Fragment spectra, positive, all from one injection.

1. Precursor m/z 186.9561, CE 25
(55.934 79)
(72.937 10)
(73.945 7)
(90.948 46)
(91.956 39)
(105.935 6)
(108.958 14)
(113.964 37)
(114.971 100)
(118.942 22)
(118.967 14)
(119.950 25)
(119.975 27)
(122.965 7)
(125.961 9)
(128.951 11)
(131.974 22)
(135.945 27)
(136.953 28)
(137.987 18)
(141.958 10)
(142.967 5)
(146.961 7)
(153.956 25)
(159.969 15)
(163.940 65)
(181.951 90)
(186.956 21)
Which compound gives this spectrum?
Reads as inorganic or metal-containing ion. Retention 35.5 min.

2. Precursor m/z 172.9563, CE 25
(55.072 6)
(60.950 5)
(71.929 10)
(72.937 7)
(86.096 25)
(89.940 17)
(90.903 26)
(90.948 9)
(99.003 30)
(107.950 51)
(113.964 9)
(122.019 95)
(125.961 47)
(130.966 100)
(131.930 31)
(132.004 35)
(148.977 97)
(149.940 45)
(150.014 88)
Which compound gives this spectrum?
Reads as inorganic or metal-containing ion. Retention 35.3 min.

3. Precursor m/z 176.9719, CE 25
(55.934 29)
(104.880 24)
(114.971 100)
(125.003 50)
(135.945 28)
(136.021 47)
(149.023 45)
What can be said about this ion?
Reads as inorganic or metal-containing ion. This scan alone may not settle the call. Retention 35.3 min.

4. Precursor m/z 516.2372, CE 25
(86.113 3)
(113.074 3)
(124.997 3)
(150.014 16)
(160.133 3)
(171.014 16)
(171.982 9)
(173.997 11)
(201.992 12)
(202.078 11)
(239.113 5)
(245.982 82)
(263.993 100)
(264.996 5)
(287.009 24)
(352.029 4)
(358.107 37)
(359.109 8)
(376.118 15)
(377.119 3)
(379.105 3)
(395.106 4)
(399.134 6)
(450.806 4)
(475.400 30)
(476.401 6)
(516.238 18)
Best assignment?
Candidate ion formulas, none certain: C23H38N3O8S+ (score 0.14, explains 79%). Retention 35.3 min.

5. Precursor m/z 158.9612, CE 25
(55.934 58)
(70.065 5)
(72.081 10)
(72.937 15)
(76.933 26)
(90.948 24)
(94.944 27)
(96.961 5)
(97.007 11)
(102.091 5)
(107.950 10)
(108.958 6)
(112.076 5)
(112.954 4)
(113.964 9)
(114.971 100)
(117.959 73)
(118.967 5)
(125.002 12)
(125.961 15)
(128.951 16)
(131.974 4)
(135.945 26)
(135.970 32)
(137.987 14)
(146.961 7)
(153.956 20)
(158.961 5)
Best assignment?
Reads as inorganic or metal-containing ion. Retention 35.4 min.

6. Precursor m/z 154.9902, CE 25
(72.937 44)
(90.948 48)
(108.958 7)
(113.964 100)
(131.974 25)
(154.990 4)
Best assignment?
Reads as inorganic or metal-containing ion. Retention 35.4 min.

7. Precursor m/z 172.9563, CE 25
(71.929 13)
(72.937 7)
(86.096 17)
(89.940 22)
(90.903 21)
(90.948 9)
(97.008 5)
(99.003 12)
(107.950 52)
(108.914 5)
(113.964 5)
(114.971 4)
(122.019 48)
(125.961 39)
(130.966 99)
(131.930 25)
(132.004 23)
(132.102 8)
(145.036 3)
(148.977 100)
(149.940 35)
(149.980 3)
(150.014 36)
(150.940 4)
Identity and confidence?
Reads as inorganic or metal-containing ion. Retention 35.5 min.

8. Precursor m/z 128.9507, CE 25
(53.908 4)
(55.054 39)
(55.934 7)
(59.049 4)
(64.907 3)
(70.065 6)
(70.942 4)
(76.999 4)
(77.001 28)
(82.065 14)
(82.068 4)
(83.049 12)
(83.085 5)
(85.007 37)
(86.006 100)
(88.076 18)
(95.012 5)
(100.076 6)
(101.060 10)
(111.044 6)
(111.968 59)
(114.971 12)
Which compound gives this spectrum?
Not annotated. Retention 35.4 min.

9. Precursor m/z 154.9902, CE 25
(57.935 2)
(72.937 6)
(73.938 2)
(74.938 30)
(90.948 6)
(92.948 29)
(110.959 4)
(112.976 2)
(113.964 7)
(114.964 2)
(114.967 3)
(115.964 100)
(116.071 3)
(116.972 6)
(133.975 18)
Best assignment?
Reads as inorganic or metal-containing ion. Retention 35.2 min.

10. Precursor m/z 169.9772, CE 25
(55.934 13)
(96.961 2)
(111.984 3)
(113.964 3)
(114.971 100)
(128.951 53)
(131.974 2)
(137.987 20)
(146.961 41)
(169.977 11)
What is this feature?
Reads as inorganic or metal-containing ion. Retention 35.4 min.

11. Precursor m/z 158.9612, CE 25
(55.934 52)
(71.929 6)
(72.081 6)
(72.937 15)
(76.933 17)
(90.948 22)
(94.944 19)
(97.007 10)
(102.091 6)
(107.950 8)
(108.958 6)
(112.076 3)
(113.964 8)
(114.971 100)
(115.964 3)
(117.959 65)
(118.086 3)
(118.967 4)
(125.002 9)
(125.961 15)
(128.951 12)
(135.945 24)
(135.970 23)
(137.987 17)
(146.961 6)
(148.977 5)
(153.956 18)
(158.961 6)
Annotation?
Reads as inorganic or metal-containing ion. Retention 35.5 min.

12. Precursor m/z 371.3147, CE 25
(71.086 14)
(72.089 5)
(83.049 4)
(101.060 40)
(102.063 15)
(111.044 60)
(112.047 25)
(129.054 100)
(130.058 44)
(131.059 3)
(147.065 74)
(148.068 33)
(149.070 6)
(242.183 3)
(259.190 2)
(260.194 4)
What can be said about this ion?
Likely Di(2-ethylhexyl) adipate, CCCCC(CC)COC(=O)CCCCC(=O)OCC(CC)CCCC or a close isomer (C22H42O4, [M+H]+). Retention 35.4 min.
Annotated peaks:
- 71.086 = C5H11+
- 83.049 = C5H7O+
- 101.060 = C5H9O2+
- 111.044 = C6H7O2+
- 129.054 = C6H9O3+
- 147.065 = C6H11O4+
Possible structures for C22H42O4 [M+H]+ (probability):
- 44% Di(2-ethylhexyl) adipate, CCCCC(CC)COC(=O)CCCCC(=O)OCC(CC)CCCC
- 56% not listed

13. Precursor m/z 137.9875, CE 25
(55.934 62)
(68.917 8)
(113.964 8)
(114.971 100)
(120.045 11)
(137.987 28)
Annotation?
Reads as inorganic or metal-containing ion. Retention 35.4 min.

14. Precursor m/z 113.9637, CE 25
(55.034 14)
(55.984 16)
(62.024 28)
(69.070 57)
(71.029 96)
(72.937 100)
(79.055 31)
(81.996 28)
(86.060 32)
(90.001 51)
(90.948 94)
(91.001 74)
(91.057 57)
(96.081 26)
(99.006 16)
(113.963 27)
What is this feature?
Probably not a sample metabolite as such: iron adduct ion, FeC2H4NO+. This scan alone may not settle the call. Retention 35.5 min.

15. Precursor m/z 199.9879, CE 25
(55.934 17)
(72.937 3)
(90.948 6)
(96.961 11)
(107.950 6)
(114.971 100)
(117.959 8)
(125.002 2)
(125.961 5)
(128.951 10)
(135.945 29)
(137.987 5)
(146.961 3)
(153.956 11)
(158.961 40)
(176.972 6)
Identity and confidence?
Reads as inorganic or metal-containing ion. Retention 35.4 min.

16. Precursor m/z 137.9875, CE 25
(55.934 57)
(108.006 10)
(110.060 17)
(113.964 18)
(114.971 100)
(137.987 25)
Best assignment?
Reads as inorganic or metal-containing ion. Retention 35.3 min.

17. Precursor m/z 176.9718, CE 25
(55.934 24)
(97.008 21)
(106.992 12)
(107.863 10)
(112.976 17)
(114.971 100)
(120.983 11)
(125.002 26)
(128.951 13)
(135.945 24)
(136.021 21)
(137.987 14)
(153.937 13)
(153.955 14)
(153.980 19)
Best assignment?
Reads as inorganic or metal-containing ion. Retention 35.4 min.

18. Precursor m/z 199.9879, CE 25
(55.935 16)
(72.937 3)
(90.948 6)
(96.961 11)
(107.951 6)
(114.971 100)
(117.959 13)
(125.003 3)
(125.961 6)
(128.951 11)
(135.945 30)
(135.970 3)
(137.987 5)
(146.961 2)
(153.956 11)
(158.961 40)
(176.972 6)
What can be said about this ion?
Reads as inorganic or metal-containing ion. Retention 35.3 min.

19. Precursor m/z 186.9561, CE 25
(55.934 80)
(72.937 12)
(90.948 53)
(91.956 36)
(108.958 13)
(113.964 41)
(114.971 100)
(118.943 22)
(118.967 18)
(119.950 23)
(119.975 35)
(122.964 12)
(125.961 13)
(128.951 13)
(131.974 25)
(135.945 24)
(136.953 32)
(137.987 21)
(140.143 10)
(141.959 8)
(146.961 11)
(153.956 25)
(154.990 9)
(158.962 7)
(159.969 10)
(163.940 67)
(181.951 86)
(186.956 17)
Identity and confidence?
Reads as inorganic or metal-containing ion. Retention 35.4 min.

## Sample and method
Source: Homo sapiens
Acquired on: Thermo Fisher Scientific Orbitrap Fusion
Extract: methanol
Material: breast milk
Clinical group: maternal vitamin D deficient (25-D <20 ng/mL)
Run details: chromatography: Reversed phase; Phenomenex Luna C18 (100 mm x 1 mm, 3-micron, 100 angstrom Pore); sample source: Maternal Breast Milk MS Ionization
Data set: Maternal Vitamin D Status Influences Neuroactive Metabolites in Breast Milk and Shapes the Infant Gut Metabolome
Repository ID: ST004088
